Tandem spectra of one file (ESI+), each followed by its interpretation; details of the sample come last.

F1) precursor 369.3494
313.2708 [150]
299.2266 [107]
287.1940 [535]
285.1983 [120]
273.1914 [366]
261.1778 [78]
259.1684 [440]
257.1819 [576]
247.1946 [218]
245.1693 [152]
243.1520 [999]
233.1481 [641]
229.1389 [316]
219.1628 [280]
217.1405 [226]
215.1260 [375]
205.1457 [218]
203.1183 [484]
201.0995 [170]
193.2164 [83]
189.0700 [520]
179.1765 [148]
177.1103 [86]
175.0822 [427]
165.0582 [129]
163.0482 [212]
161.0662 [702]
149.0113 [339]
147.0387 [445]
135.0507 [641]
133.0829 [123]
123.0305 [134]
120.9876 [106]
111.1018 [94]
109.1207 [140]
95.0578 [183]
Tentative composition C27H45+. A better scan would help confirm this. Much of the strong signal is not assigned to this ion. tR 1729 s.

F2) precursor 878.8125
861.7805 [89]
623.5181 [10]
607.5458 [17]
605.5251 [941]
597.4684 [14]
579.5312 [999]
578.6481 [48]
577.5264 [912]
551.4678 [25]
Composition C55H108NO6+; not identified further. A better scan would help confirm this. tR 1708 s.

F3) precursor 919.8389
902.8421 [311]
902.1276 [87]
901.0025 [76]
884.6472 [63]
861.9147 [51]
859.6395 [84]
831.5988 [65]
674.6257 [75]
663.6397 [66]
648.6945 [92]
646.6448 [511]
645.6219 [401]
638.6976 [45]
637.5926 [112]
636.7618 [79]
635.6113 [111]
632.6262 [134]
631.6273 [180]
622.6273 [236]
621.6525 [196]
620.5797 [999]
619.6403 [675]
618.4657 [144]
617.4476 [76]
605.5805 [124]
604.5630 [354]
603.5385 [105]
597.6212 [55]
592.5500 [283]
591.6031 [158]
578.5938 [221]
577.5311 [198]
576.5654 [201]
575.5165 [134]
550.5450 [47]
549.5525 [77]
Tentative composition C57H111N2O6+. This ion alone may not settle the call. Confidence 0.82. tR 1703 s.
Annotated peaks: 575.5165 = C36H67N2O3+; 577.5311 = C36H69N2O3+; 591.6031 = C40H79O2+; 604.5630 = C39H74NO3+; 619.6403 = C42H83O2+; 621.6525 = C42H85O2+; 646.6448 = C43H84NO2+; 663.6397 = C42H83N2O3+; 674.6257 = C40H84NO6+; 902.8421 = C57H110N2O5+•

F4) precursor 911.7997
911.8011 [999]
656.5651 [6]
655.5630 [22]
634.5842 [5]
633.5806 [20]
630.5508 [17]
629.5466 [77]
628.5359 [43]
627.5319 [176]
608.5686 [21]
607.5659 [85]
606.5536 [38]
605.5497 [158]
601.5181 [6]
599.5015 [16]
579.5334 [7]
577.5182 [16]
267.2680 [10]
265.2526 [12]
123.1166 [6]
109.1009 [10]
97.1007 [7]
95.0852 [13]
Ion C57H108NaO6+, likely [M+Na]+ of C57H108O6; structure open. Likely class: Glycerolipids. Confidence 0.87. tR 1728 s.
Annotated peaks: 95.0852 = C7H11+; 97.1007 = C7H13+; 109.1009 = C8H13+; 265.2526 = C18H33O+; 267.2680 = C18H35O+; 599.5015 = C37H68NaO4+; 627.5319 = C39H72NaO4+; 655.5630 = C41H76NaO4+; 911.8011 = C57H108NaO6+ precursor

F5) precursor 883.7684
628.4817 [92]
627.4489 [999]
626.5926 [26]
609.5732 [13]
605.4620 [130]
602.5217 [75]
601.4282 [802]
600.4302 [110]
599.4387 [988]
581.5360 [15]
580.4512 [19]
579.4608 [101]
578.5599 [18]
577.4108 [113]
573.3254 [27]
Composition C55H104NaO6+; not identified further. A better scan would help confirm this. Much of the strong signal is not assigned to this ion. tR 1701 s.

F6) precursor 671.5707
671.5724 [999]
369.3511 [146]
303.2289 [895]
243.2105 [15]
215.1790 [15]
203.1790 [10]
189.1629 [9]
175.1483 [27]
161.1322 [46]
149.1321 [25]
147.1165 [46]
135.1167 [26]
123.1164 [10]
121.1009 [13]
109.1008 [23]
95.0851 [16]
A weak lead: CE 18:2, C45H76O2, [M+Na]+. Confidence 0.58. tR 1714 s.
Annotated peaks: 147.1165 = C11H15+; 161.1322 = C12H17+; 303.2289 = C18H32NaO2+; 369.3511 = C27H45+; 671.5724 = C45H76NaO2+ precursor

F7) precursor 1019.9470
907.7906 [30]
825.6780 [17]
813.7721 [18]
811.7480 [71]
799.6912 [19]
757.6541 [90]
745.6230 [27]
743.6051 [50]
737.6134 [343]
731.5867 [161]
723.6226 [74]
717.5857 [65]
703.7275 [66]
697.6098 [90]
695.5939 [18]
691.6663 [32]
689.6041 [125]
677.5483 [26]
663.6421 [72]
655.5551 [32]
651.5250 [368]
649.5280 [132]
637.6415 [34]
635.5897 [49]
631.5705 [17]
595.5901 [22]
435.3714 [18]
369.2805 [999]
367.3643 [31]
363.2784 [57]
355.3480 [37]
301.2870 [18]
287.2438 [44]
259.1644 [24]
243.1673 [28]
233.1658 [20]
Tentative composition C72H123O2+. A better scan would help confirm this. tR 1720 s.

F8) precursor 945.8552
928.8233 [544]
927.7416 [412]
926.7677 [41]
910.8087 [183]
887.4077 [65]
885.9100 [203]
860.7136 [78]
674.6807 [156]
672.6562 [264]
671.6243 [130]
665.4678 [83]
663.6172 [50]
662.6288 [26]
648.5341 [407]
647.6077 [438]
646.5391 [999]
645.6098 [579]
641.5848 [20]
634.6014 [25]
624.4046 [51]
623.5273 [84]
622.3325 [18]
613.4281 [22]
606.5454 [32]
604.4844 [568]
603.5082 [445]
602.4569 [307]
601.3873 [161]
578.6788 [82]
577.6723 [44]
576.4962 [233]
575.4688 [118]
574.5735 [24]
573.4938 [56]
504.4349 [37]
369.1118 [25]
Tentative composition C59H113N2O6+. This ion alone may not settle the call. Confidence 0.67. tR 1702 s.
Annotated peaks: 575.4688 = C36H63O5+; 576.4962 = C36H66NO4+; 603.5082 = C37H67N2O4+; 645.6098 = C38H81N2O5+; 646.5391 = C40H72NO5+; 647.6077 = C41H79N2O3+; 648.5341 = C40H72O6+•; 674.6807 = C45H88NO2+

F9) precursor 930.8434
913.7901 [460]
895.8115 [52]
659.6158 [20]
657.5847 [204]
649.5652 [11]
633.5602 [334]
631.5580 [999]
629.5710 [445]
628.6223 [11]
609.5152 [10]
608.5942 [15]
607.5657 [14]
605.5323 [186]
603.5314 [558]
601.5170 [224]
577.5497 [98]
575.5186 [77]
Composition C59H112NO6+; not identified further. tR 1703 s.

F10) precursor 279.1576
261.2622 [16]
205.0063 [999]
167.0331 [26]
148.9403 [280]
Tentative composition C16H23O4+. Much of the strong signal is not assigned to this ion. tR 1705 s.

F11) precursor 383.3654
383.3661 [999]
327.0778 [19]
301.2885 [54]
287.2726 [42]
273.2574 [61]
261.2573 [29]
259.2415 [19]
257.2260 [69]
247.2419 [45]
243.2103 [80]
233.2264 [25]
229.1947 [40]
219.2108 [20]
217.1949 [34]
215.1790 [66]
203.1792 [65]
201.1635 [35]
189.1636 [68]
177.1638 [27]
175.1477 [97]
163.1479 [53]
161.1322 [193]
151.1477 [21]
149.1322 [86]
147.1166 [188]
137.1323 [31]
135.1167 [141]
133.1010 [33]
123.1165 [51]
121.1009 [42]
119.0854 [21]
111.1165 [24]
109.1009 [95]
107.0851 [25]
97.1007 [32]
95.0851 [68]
Composition C28H47+; not identified further. Likely class: Steroids and steroid derivatives. Confidence 1.00. tR 1703 s.
Annotated peaks: 95.0851 = C7H11+; 97.1007 = C7H13+; 107.0851 = C8H11+; 109.1009 = C8H13+; 111.1165 = C8H15+; 119.0854 = C9H11+; 121.1009 = C9H13+; 123.1165 = C9H15+; 133.1010 = C10H13+; 135.1167 = C10H15+; 137.1323 = C10H17+; 147.1166 = C11H15+; 149.1322 = C11H17+; 151.1477 = C11H19+; 161.1322 = C12H17+; 163.1479 = C12H19+; 175.1477 = C13H19+; 177.1638 = C13H21+; 189.1636 = C14H21+; 201.1635 = C15H21+; 203.1792 = C15H23+; 215.1790 = C16H23+; 217.1949 = C16H25+; 219.2108 = C16H27+; 229.1947 = C17H25+; 233.2264 = C17H29+; 243.2103 = C18H27+; 247.2419 = C18H31+; 257.2260 = C19H29+; 259.2415 = C19H31+; 261.2573 = C19H33+; 273.2574 = C20H33+; 287.2726 = C21H35+ loss of C7H12; 301.2885 = C22H37+ loss of C6H10; 383.3661 = C28H47+ precursor
Possible structures (probability): Campesterol, CC(C)C(C)CCC(C)C1CCC2C3CC=C4CC(O)CCC4(C)C3CCC12C as [M+H-H2O]+: 0.30; 6alpha-hydroxycampestanol, CC(C)C(C)CCC(C)C1CCC2C3CC(O)C4CC(O)CCC4(C)C3CCC12C as [M+H-2H2O]+: 0.04; not listed: 0.66

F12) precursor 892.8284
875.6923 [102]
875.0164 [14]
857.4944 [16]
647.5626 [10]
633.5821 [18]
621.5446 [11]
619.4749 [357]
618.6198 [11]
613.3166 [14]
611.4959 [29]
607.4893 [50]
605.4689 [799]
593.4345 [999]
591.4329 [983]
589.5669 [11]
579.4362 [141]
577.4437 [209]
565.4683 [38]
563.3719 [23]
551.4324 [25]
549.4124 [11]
Composition C56H110NO6+; not identified further. A better scan would help confirm this. Much of the strong signal is not assigned to this ion. tR 1716 s.

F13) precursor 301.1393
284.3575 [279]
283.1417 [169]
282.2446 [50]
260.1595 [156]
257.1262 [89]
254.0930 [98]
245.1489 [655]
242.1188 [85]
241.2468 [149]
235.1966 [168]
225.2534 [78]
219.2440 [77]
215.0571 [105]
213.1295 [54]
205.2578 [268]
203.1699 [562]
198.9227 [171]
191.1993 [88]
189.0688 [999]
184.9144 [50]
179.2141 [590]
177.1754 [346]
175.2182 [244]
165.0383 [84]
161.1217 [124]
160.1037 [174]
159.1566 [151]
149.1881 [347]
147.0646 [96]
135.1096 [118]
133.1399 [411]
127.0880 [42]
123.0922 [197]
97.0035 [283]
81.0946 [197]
Tentative composition C16H22NaO4+. tR 1712 s.

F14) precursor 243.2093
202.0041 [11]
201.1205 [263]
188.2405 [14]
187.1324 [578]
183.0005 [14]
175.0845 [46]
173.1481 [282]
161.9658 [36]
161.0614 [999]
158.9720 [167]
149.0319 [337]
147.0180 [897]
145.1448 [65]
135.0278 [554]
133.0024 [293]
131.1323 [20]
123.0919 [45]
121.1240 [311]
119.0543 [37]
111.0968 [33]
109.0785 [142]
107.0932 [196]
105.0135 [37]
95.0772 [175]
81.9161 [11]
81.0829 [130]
Composition C18H27+; not identified further. A better scan would help confirm this. Much of the strong signal is not assigned to this ion. tR 1725 s.

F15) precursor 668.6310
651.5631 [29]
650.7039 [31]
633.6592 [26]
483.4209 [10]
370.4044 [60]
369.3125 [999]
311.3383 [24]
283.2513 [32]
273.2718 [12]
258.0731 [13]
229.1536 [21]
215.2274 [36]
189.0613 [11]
A weak lead: CE 18:1, C45H78O2, [M+NH4]+. A better scan would help confirm this. Confidence 0.61. tR 1717 s.
Annotated peaks: 369.3125 = C26H41O+; 370.4044 = C24H52NO+

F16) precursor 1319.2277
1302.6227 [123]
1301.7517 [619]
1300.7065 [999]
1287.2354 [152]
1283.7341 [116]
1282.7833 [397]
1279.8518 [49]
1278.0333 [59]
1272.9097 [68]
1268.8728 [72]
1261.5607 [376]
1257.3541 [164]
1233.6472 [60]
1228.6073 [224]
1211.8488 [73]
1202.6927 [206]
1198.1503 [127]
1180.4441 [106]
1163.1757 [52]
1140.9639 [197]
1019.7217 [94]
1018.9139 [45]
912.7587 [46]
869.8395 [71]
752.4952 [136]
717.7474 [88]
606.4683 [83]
Tentative composition C90H160NO4+. This ion alone may not settle the call. tR 1731 s.

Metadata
Organism: Homo sapiens
Mass spectrometer: LTQ Velos ETD
Method: LC-MS/MS lipidomics, positive mode
Clinical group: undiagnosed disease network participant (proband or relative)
Material: blood plasma
Dataset: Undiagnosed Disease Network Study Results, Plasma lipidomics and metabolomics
